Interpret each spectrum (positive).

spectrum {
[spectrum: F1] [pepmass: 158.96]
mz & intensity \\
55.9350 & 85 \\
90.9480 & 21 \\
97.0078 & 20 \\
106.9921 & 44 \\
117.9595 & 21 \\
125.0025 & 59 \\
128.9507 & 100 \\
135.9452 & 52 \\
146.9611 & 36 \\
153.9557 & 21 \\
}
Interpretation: Reads as inorganic or metal-containing ion. Retention 3.4 min.

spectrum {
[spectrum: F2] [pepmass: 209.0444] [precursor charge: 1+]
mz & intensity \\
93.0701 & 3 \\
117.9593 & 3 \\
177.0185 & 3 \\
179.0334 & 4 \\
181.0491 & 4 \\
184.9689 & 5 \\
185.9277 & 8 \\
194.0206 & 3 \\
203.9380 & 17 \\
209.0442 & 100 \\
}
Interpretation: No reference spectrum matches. Formula: undetermined. Retention 3.4 min.

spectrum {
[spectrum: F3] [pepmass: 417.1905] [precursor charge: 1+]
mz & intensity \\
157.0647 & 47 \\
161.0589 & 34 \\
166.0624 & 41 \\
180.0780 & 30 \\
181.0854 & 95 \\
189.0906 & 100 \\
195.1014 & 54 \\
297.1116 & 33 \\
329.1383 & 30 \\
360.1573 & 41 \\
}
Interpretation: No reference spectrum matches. Formula: undetermined. Low-mass fragments fit 157.0647 C11H9O+. Retention 3.4 min.

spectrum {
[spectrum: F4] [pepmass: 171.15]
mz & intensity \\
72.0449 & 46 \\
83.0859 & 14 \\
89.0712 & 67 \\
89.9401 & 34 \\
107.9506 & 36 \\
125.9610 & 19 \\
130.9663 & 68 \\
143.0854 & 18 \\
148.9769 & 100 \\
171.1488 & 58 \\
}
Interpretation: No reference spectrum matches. Formula: undetermined. Low-mass fragments fit 89.0712 C3H9N2O+, 83.0859 C6H11+, 72.0449 C3H6NO+. Retention 3.5 min.

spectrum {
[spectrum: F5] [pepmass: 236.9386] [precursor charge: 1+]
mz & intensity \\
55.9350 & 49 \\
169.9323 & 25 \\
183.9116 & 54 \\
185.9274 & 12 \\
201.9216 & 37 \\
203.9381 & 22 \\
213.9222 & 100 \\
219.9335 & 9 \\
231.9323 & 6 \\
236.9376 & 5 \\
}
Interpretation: Reads as inorganic or metal-containing ion. Retention 3.5 min.

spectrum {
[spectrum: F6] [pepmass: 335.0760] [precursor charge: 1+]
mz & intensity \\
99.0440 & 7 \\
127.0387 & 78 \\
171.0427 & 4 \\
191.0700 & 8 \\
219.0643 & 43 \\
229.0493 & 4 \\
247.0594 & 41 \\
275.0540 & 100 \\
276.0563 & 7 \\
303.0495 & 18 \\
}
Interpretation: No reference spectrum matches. Formula: undetermined. Low-mass fragments fit 127.0387 C6H7O3+, 99.0440 C5H7O2+. Retention 3.5 min.

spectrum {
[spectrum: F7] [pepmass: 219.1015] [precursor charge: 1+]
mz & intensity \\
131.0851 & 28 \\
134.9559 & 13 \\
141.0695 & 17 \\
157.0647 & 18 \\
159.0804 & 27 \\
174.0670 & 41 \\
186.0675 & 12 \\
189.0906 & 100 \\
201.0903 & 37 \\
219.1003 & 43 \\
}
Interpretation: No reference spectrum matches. Formula: undetermined. Low-mass fragments fit 141.0695 C11H9+. Retention 3.5 min.

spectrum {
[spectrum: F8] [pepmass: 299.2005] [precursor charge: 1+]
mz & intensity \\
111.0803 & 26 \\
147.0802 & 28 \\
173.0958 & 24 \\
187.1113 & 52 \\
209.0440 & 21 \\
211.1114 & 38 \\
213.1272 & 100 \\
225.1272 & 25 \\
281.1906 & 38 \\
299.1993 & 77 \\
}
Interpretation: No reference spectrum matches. Formula: undetermined. Low-mass fragments fit 147.0802 C10H11O+, 111.0803 C7H11O+. Retention 3.5 min.

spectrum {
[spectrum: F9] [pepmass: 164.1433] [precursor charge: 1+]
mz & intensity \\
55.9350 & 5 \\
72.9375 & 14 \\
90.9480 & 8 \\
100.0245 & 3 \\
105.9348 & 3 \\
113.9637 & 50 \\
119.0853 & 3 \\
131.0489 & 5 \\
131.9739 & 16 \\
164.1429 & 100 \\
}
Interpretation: Reads as inorganic or metal-containing ion. A better scan would help confirm this. Retention 3.5 min.

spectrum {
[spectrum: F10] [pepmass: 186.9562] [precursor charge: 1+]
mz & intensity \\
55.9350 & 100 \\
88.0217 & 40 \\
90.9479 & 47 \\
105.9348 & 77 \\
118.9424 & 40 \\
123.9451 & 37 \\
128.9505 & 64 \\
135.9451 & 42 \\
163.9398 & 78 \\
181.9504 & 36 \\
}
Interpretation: Reads as inorganic or metal-containing ion. Retention 3.5 min.

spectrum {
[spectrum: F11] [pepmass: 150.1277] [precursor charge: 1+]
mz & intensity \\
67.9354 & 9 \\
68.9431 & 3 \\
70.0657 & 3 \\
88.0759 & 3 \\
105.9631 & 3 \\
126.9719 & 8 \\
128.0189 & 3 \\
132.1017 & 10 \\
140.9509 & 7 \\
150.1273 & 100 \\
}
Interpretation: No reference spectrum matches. Formula: undetermined. Low-mass fragments fit 70.0657 C4H8N+. Commonly read as 70.0657 (proline immonium), though other structures fit. Retention 3.5 min.

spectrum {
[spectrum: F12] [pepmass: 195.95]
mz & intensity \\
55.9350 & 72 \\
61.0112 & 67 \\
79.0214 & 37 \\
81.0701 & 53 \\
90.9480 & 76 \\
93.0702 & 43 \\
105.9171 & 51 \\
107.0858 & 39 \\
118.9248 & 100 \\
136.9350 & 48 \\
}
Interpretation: Probably not a sample metabolite as such: iron adduct ion, FeC4H4N4S+. A better scan would help confirm this. Retention 3.5 min.

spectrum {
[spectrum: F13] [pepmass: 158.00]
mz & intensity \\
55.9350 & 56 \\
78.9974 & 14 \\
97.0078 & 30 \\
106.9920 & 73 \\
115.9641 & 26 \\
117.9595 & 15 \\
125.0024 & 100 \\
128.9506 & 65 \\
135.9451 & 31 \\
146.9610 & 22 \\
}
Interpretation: Reads as inorganic or metal-containing ion. Retention 3.6 min.

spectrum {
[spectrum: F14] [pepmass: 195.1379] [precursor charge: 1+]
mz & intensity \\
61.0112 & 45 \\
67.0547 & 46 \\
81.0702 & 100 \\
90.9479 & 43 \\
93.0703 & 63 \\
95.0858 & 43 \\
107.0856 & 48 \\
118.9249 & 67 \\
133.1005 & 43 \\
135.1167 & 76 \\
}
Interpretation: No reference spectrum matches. Formula: undetermined. Low-mass fragments fit 135.1167 C10H15+, 107.0856 C8H11+, 95.0858 C7H11+, 93.0703 C7H9+, 81.0702 C6H9+, 67.0547 C5H7+. Retention 3.6 min.

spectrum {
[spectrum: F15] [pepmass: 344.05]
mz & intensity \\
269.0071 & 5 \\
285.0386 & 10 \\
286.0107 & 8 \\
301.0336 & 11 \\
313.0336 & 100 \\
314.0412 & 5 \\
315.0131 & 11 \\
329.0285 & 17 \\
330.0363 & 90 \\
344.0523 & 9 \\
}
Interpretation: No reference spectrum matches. Formula: undetermined. Retention 3.6 min.

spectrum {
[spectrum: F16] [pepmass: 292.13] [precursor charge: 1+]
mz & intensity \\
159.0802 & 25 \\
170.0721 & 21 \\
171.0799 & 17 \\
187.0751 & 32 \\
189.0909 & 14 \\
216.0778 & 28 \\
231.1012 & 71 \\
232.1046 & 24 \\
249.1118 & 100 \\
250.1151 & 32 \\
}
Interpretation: Probably not a sample metabolite as such: calcium adduct ion, CaC10H24N2O5+. Retention 3.6 min.

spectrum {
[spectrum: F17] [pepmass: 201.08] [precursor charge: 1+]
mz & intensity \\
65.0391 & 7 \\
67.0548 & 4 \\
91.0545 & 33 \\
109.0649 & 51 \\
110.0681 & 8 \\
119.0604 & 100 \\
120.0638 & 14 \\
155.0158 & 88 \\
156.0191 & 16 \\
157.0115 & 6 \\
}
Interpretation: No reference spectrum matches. Formula: undetermined. Low-mass fragments fit 109.0649 C7H9O+, 91.0545 C7H7+, 65.0391 C5H5+. Commonly read as 91.0545 (benzyl or tropylium), though other structures fit. Retention 3.6 min.

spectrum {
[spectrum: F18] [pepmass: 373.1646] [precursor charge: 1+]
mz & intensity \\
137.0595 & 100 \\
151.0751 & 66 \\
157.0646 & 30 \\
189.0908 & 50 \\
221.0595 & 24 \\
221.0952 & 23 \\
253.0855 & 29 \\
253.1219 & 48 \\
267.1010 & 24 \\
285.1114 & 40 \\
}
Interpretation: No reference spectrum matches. Formula: undetermined. Low-mass fragments fit 157.0646 C11H9O+. Retention 3.6 min.

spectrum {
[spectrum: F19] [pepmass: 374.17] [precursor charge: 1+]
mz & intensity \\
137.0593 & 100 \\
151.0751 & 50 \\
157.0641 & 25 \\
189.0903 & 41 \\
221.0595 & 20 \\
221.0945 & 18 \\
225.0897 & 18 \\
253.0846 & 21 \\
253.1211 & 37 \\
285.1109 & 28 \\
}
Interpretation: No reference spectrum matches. Formula: undetermined. Retention 3.7 min.

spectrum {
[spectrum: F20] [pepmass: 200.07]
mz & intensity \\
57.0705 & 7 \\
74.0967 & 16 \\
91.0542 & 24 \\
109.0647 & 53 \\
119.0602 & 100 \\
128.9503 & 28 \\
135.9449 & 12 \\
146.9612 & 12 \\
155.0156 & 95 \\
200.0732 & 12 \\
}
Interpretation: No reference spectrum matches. Formula: undetermined. Low-mass fragments fit 119.0602 C7H7N2+, 109.0647 C7H9O+, 91.0542 C7H7+, 74.0967 C4H12N+, 57.0705 C4H9+. Commonly read as 91.0542 (benzyl or tropylium), though other structures fit. Retention 3.7 min.

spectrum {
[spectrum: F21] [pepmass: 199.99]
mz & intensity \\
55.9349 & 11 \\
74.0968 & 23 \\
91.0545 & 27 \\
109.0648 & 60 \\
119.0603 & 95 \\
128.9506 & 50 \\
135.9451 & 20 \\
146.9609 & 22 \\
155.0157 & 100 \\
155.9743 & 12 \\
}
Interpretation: Probably not a sample metabolite as such: iron adduct ion, FeC4H13O3Cl+. A better scan would help confirm this. Retention 3.7 min.

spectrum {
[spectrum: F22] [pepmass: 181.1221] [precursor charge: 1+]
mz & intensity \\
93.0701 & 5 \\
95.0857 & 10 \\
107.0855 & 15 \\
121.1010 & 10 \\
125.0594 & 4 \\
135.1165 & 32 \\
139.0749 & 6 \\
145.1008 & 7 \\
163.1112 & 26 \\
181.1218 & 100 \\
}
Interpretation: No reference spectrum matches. Formula: undetermined. Low-mass fragments fit 135.1165 C10H15+, 125.0594 C7H9O2+, 107.0855 C8H11+, 95.0857 C7H11+, 93.0701 C7H9+. Retention 3.7 min.

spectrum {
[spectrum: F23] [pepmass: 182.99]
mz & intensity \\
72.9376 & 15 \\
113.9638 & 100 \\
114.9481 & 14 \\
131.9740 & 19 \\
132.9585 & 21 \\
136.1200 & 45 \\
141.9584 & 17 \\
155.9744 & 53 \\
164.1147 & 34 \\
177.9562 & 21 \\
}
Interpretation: Reads as inorganic or metal-containing ion. Retention 3.7 min.

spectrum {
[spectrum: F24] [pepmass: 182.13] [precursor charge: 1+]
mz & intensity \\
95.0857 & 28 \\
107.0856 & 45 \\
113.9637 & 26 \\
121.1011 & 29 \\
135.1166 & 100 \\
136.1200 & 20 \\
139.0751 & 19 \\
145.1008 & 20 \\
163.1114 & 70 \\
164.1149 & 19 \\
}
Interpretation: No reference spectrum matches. Formula: undetermined. Low-mass fragments fit 135.1166 C10H15+, 107.0856 C8H11+, 95.0857 C7H11+. Retention 3.7 min.

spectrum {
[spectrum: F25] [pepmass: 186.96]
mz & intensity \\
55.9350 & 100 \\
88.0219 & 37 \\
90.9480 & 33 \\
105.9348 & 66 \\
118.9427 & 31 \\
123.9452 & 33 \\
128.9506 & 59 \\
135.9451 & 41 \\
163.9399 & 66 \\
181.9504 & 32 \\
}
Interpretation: Reads as inorganic or metal-containing ion. Retention 3.7 min.

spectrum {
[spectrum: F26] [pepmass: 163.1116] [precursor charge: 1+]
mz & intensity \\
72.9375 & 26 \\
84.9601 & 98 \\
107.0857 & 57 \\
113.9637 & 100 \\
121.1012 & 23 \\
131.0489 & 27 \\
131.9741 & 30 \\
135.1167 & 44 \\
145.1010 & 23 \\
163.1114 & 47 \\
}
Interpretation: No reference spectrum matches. Formula: undetermined. Low-mass fragments fit 145.1010 C11H13+, 135.1167 C10H15+, 107.0857 C8H11+. Retention 3.7 min.

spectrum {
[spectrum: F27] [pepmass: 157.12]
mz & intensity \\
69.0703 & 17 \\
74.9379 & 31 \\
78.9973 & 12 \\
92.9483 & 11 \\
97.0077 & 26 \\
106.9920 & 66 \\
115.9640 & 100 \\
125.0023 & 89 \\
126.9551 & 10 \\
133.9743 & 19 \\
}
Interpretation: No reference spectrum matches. Formula: undetermined. Retention 3.7 min.

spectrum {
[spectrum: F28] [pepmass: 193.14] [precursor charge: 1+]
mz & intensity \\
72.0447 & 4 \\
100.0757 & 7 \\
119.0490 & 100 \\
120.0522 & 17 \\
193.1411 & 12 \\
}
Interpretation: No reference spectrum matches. Formula: undetermined. Retention 3.7 min.

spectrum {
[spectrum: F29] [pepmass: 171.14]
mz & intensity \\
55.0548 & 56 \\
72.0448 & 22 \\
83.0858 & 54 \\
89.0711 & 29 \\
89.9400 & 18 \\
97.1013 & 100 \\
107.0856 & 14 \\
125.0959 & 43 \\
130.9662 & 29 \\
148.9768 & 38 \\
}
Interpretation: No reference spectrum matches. Formula: undetermined. Low-mass fragments fit 97.1013 C7H13+, 83.0858 C6H11+, 55.0548 C4H7+. Retention 3.8 min.

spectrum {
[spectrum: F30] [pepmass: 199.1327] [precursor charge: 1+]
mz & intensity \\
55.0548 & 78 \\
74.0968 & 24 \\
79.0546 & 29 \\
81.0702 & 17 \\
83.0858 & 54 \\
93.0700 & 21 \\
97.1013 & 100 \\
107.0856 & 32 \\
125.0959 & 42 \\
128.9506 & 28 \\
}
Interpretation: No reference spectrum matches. Formula: undetermined. Low-mass fragments fit 125.0959 C8H13O+, 107.0856 C8H11+, 97.1013 C7H13+, 93.0700 C7H9+, 83.0858 C6H11+, 81.0702 C6H9+, 79.0546 C6H7+, 74.0968 C4H12N+, 55.0548 C4H7+. Retention 3.8 min.

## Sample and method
Organism: Euphorbiaceae
Acquired on: Q-Exactive Plus
Preparation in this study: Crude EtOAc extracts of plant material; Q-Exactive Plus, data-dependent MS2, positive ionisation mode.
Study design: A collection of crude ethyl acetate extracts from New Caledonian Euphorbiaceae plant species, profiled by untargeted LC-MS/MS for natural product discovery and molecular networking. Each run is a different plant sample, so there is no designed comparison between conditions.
Extract: ethyl acetate
Setting: New Caledonia
Method: Q-Exactive Plus, ddMS2, positive mode
Material: plant crude extract
Title: New Caledonian Euphorbiaceae part1
Accession: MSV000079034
